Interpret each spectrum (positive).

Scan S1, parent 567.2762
strong (>30%): 406.2054 [C18H32NO9+] 549.2642 [C24H41N2O12+ (H2O lost)]
medium (5-30%): 244.1542 [C12H22NO4+] 388.1962 [C18H30NO8+] 407.2111 477.2207 [C24H33N2O8+ (H10O5 lost)] 495.2322 [C24H35N2O9+ (H8O4 lost)] 513.2443 [C24H37N2O10+ (3 H2O lost)] 531.2538 [C24H39N2O11+ (2 H2O lost)] 548.2035 550.2664
weak (<5%): 263.0951 265.0923 273.8365 459.2095 532.2527 547.2133 550.1941
What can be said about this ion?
Tentative composition C24H43N2O13+. Estimated probability 0.53. Elutes at 1.5 min.

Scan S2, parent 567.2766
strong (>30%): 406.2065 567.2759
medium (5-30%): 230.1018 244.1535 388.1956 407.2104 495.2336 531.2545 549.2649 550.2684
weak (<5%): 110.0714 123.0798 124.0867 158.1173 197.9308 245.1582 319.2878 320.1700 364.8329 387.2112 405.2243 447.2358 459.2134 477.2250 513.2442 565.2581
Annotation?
Precursor loses H2O to 549.2649, 2 H2O to 531.2545. By mass alone: 124.0867 C6H10N3+. Formula: undetermined. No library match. Elutes at 1.3 min.

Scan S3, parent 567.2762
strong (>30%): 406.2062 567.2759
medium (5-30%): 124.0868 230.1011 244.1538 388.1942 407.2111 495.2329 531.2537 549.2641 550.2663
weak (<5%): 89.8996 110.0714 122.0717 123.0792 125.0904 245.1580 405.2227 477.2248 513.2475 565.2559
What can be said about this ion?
Precursor loses H2O to 549.2641, 2 H2O to 531.2537. By mass alone: 124.0868 C6H10N3+. Candidate ion formulas, none certain: C31H37F2N4O4+ 0.12. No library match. Elutes at 1.4 min.

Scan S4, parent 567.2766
strong (>30%): 406.2057 [C18H32NO9+] 549.2640 [C24H41N2O12+ (H2O lost)]
medium (5-30%): 388.1949 [C18H30NO8+] 407.2084 495.2328 [C24H35N2O9+ (H8O4 lost)] 513.2448 [C24H37N2O10+ (3 H2O lost)] 531.2534 [C24H39N2O11+ (2 H2O lost)] 550.2688
weak (<5%): 244.1530 459.2111 477.2202 496.2345 532.2634 547.2106 548.1946
What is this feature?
Tentative composition C24H43N2O13+. Estimated probability 0.53. Elutes at 1.3 min.

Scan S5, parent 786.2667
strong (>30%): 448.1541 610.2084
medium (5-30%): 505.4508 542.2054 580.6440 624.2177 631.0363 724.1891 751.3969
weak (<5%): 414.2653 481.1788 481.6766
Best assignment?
Tentative composition C31H48NO22+. This scan alone may not settle the call. Elutes at 1.4 min.

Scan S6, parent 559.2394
strong (>30%): 429.1726 [C17H29N6O3S2+]
medium (5-30%): 411.1637 412.1482 430.1770 540.2591 541.2313
weak (<5%): 148.8626 171.9693 255.9033 300.2274 306.7662 345.0689 350.1254 445.9836 515.1421
Best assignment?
Tentative composition C23H39N6O6S2+. Estimated probability 0.65. Elutes at 2.1 min.
Possible structures for C23H38N6O6S2 [M+H]+ (probability): CC(=C(CCO)SSCCNC(=O)CCNC(=O)C(O)C(C)(C)CO)N(C=O)Cc1cnc(C)nc1N (in silico) (0.14); other (0.86)

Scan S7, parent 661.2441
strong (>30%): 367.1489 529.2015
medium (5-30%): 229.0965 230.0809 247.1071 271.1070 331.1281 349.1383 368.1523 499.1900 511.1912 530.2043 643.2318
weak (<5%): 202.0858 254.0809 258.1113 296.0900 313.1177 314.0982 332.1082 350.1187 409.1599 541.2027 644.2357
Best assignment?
Precursor loses C5H8O4 to 529.2015. Formula: undetermined. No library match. Elutes at 1.3 min.

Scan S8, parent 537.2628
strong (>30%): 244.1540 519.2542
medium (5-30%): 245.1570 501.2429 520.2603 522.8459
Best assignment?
Candidate ion formulas, none certain: C27H41N2O7S+ 0.42. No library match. Elutes at 2.0 min.

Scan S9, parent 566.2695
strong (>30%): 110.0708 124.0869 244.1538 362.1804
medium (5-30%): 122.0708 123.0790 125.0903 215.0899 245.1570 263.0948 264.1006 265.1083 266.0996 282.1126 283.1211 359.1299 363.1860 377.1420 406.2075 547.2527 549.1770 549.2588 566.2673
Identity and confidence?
By mass alone: 122.0708 C6H8N3+, 110.0708 C5H8N3+. Possible markers: 110.0708 (histidine immonium). Formula: undetermined. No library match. Elutes at 2.2 min.

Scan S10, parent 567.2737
strong (>30%): 406.2065 [C18H32NO9+] 549.2649 [C24H41N2O12+ (H2O lost)]
medium (5-30%): 388.1954 [C18H30NO8+] 495.2323 [C24H35N2O9+ (H8O4 lost)] 531.2538 [C24H39N2O11+ (2 H2O lost)] 547.2009 550.2690
weak (<5%): 244.1532 407.2088 459.2122 477.2218 513.2437 [C24H37N2O10+ (3 H2O lost)] 532.2551 548.2009
What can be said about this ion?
Tentative composition C24H43N2O13+. Estimated probability 0.53. Elutes at 1.2 min.

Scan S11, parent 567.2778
strong (>30%): 406.2062 [C18H32NO9+] 548.2077 549.2657 [C24H41N2O12+ (H2O lost)]
medium (5-30%): 244.1541 [C12H22NO4+] 263.0959 264.0991 265.0891 388.1939 407.2083 495.2325 [C24H35N2O9+ (H8O4 lost)] 513.2439 [C24H37N2O10+ (3 H2O lost)] 531.2537 [C24H39N2O11+ (2 H2O lost)] 547.2066 550.2690
weak (<5%): 459.2144 477.2203
Which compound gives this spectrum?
Tentative composition C24H43N2O13+. Estimated probability 0.53. Elutes at 1.6 min.

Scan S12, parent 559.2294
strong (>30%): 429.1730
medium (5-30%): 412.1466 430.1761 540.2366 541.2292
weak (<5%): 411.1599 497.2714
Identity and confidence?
Candidate ion formulas, none certain: C28H35N2O10+ 0.09. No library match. Elutes at 2.4 min.

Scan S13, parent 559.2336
strong (>30%): 429.1725 [C17H29N6O3S2+]
medium (5-30%): 412.1432 [C20H22N5O3S+] 430.1776 540.2028 541.2272 [C23H37N6O5S2+ (H2O lost)]
weak (<5%): 238.8188 411.1658 525.8767 542.2316
What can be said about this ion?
Tentative composition C23H39N6O6S2+. Estimated probability 0.65. Elutes at 2.2 min.
Possible structures for C23H38N6O6S2 [M+H]+ (probability): CC(=C(CCO)SSCCNC(=O)CCNC(=O)C(O)C(C)(C)CO)N(C=O)Cc1cnc(C)nc1N (in silico) (0.14); other (0.86)

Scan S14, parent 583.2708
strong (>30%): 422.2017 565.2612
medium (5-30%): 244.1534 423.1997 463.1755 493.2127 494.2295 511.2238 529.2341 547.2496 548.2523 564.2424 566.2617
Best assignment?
Precursor loses H2O to 565.2612, 2 H2O to 547.2496. Candidate ion formulas, none certain: C24H43N2O14+ 0.48. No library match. Elutes at 1.8 min.

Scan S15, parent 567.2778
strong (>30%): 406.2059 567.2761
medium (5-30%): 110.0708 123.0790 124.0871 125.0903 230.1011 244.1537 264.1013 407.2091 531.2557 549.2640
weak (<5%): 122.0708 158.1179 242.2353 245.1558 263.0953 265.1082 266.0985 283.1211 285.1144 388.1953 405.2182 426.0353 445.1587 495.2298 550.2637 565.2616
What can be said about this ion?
Precursor loses 2 H2O to 531.2557. By mass alone: 158.1179 C8H16NO2+, 122.0708 C6H8N3+, 110.0708 C5H8N3+. Possible markers: 110.0708 (histidine immonium). Formula: undetermined. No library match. Elutes at 1.6 min.

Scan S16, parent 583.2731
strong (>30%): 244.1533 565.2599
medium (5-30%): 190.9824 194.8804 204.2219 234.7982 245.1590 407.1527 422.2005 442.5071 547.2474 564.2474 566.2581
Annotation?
Precursor loses H2O to 565.2599. Candidate ion formulas, none certain: C24H43N2O14+ 0.15. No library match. Elutes at 2.2 min.

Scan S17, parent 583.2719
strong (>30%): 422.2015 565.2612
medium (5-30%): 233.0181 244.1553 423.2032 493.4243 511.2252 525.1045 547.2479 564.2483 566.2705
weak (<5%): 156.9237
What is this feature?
Precursor loses H2O to 565.2612, 2 H2O to 547.2479. Formula: undetermined. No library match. Elutes at 1.5 min.

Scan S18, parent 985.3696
strong (>30%): 152.0565 204.0862 [C8H14NO5+] 336.1284 [C13H22NO9+]
medium (5-30%): 138.0547 [C7H8NO2+] 168.0654 [C8H10NO3+] 186.0757 [C8H12NO4+]
weak (<5%): 85.0279 126.0548 [C6H8NO2+] 160.0972 364.1599 366.1408 367.1482 380.0233 487.1796 570.6956
Identity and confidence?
Tentative composition C37H65N2O28+. Estimated probability 0.51. Elutes at 1.2 min.

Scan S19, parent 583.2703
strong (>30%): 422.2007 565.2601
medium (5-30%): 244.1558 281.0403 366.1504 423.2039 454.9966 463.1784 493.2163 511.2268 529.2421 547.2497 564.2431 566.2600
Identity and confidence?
Precursor loses H2O to 565.2601, 2 H2O to 547.2497. Formula: undetermined. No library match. Elutes at 1.7 min.

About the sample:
Source: Ostreopsis
Acquired on: LTQ Orbitrap Elite
Preparation in this study: Culture supernatant extracted by solid phase extraction on PPL at pH 2 or pH 8, eluted with methanol; LC-MS/MS on LTQ Orbitrap Elite, HCD 25 fragmentation in some runs.
Method: HCD 25 fragmentation
Extract: PPL solid phase extraction at pH 8
Material: culture supernatant
Project: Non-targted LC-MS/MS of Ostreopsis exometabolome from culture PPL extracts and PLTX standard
